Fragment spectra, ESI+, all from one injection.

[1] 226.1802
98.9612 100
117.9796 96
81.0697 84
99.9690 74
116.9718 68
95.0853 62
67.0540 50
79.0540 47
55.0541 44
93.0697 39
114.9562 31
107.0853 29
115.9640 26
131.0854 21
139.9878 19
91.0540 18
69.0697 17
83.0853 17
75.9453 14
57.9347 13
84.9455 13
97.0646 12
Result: Ion formula C13H24NO2+; adduct and structure open. This ion alone may not settle the call. Retention 15.2 min.

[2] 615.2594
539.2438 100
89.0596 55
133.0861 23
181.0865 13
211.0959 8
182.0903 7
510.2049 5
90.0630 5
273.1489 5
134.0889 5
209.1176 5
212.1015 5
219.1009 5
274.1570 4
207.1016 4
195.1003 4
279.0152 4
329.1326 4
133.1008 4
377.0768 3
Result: Low-mass fragments fit 133.0861 C6H13O3+, 89.0596 C4H9O2+. Possible markers: 133.0861 (polyethylene glycol unit), 89.0596 (polyethylene glycol unit). No formula scored well. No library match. Retention 15.3 min.

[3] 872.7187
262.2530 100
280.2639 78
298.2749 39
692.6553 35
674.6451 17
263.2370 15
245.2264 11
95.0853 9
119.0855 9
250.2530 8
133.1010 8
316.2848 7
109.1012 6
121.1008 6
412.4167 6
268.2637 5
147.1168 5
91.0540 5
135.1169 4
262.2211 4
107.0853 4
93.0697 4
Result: Likely the lipid HexCer 44:1;O4 (C50H97NO10, [M+H]+). Retention 15.3 min.
Fragment ions: 91.0540: C7H7+; 95.0853: C7H11+; 109.1012: C8H13+; 119.0855: C9H11+; 121.1008: C9H13+; 133.1010: C10H13+; 135.1169: C10H15+; 147.1168: C11H15+; 245.2264: C18H29+; 250.2530: C17H32N+; 262.2530: C18H32N+; 263.2370: C18H31O+; 268.2637: C17H34NO+; 280.2639: C18H34NO+; 316.2848: C18H38NO3+; 674.6451: C44H84NO3+; 692.6553: C44H86NO4+

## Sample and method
Organism or sample type: Piper
Mass spectrometer: Orbitrap ID-X
Preparation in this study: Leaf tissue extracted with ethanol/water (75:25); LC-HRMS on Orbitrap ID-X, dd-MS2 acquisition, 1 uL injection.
Extract: ethanol/water 75:25
Material: leaf
Method: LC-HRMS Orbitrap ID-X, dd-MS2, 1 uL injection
Dataset: Piper Plants LC-HRMS Screening
Tags: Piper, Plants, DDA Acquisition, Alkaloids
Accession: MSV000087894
